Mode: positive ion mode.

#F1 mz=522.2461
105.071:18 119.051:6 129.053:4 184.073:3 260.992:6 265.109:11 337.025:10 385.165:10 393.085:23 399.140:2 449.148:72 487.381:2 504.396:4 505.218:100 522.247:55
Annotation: Losses from the precursor: NH3 to 505.218. Low-mass fragments fit 105.071 C8H9+. Eluted at 1.1 min.

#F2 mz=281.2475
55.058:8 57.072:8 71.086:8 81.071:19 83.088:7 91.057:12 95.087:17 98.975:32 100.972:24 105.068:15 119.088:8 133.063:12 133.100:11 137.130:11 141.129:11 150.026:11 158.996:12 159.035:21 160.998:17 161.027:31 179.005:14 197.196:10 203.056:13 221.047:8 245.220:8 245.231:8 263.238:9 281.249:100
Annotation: Tentative composition C18H33O2+. Much of the strong signal is not assigned to this ion. Eluted at 1.0 min.

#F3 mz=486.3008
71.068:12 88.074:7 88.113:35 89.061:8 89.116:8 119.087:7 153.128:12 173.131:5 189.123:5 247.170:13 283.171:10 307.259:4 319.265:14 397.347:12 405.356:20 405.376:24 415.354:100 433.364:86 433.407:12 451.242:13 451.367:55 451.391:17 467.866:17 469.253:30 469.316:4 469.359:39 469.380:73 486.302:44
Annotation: Low-mass fragments fit 153.128 C10H17O+, 88.113 C5H14N+. Eluted at 1.1 min.

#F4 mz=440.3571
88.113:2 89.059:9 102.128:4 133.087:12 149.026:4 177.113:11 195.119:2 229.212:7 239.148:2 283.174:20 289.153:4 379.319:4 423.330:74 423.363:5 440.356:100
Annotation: Losses from the precursor: NH3 to 423.330. Low-mass fragments fit 102.128 C6H16N+, 89.059 C4H9O2+. Eluted at 1.1 min.

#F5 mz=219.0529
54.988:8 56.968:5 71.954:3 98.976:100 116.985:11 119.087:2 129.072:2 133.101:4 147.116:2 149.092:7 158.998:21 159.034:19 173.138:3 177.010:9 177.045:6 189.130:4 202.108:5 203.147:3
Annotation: Reads as metal adduct ion. (p = 0.60). Eluted at 1.1 min.

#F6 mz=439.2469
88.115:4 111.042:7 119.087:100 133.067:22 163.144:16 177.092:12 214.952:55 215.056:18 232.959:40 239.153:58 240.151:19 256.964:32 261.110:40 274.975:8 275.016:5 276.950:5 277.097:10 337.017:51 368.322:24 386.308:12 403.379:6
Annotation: Tentative composition C27H35O5+. A better scan would help confirm this. Eluted at 1.1 min.

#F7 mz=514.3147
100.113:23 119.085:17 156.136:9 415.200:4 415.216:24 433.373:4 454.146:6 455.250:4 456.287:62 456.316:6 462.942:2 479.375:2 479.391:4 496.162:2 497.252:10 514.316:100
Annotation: Low-mass fragments fit 119.085 C9H11+, 100.113 C6H14N+. Formula candidates: C30H44NO6+, score 0.14. Eluted at 1.2 min.

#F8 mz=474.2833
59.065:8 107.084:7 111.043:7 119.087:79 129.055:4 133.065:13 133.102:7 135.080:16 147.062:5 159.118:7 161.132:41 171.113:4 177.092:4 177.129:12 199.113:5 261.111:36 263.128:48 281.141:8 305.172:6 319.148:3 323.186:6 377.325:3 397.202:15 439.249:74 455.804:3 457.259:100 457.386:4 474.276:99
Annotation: Low-mass fragments fit 161.132 C12H17+, 159.118 C12H15+, 133.102 C10H13+. Eluted at 1.0 min.

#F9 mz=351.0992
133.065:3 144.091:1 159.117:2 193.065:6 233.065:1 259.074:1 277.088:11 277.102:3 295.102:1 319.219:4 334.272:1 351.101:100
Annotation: Composition C19H20KO4+; not identified further. This ion alone may not settle the call. Eluted at 1.1 min.

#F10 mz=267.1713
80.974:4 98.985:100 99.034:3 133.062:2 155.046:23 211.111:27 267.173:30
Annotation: Formula candidates: C12H28O4P+, score 0.34. Eluted at 1.1 min.

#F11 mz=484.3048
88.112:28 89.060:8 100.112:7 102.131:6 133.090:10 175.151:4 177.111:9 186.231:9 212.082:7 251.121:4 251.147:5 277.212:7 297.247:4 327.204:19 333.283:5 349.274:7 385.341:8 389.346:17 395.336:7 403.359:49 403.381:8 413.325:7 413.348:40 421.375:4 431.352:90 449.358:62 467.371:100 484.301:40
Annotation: Low-mass fragments fit 100.112 C6H14N+, 89.060 C4H9O2+, 88.112 C5H14N+. Eluted at 1.0 min.

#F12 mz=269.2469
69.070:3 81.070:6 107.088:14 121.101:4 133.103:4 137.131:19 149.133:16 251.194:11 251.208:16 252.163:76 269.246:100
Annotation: Low-mass fragments fit 81.070 C6H9+. Eluted at 1.1 min.

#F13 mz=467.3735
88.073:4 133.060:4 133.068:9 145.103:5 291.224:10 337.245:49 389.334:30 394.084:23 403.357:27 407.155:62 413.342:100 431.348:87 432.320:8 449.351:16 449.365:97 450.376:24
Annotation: Tentative composition C28H51O5+. A better scan would help confirm this. Eluted at 1.1 min.

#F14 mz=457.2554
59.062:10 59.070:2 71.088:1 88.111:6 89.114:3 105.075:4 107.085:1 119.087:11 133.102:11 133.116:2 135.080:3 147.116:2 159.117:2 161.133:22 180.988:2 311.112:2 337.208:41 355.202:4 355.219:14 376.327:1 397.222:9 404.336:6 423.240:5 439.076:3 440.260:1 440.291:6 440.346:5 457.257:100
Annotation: Low-mass fragments fit 161.133 C12H17+, 159.117 C12H15+, 133.102 C10H13+. Eluted at 1.0 min.

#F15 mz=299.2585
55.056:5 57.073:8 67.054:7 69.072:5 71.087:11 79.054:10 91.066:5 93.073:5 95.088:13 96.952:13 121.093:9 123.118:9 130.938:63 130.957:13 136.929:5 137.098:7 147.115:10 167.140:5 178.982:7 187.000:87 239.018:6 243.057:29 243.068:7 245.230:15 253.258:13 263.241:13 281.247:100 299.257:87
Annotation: Composition C18H35O3+; not identified further. A better scan would help confirm this. Eluted at 1.0 min.

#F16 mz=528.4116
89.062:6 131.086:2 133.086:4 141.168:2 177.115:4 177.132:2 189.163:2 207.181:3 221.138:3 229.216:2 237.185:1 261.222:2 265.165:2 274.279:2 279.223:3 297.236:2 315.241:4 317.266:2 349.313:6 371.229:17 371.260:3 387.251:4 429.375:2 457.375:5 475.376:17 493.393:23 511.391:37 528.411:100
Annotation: Composition C26H58NO9+; not identified further. A better scan would help confirm this. Eluted at 1.1 min.

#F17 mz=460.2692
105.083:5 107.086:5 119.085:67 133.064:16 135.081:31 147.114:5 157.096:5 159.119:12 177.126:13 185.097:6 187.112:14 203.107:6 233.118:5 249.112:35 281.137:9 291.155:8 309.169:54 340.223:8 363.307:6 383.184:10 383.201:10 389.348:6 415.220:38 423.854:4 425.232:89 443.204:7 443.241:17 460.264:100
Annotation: Losses from the precursor: H2O + NH3 to 425.232. Low-mass fragments fit 135.081 C9H11O+, 119.085 C9H11+, 107.086 C8H11+. Eluted at 1.0 min.

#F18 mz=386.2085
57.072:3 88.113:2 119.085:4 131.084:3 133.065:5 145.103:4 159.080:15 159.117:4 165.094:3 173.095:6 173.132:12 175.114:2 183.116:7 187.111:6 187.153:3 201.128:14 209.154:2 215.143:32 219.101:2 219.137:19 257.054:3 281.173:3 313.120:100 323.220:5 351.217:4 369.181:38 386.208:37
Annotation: Losses from the precursor: NH3 to 369.181. Low-mass fragments fit 173.132 C13H17+. Eluted at 1.1 min.

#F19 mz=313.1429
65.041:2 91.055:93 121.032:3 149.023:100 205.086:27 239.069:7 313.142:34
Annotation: [M+H]+ of C19H20O4; probably Benzyl butyl phthalate, CCCCOC(=O)c1ccccc1C(=O)OCc1ccccc1 or a near isomer. Likely class: Benzene and substituted derivatives. A better scan would help confirm this. (p = 0.80). Eluted at 1.1 min.
Annotated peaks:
  313.142 precursor
  205.086 C12H13O3+ loss of C7H8O
  149.023 C8H5O3+ loss of C11H16O
Candidates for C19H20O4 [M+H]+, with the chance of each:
  Benzyl butyl phthalate, CCCCOC(=O)c1ccccc1C(=O)OCc1ccccc1, p=0.80
  none of these, p=0.20

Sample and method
Run type: pooled QC
Method: reversed phase LC-QTOF
Data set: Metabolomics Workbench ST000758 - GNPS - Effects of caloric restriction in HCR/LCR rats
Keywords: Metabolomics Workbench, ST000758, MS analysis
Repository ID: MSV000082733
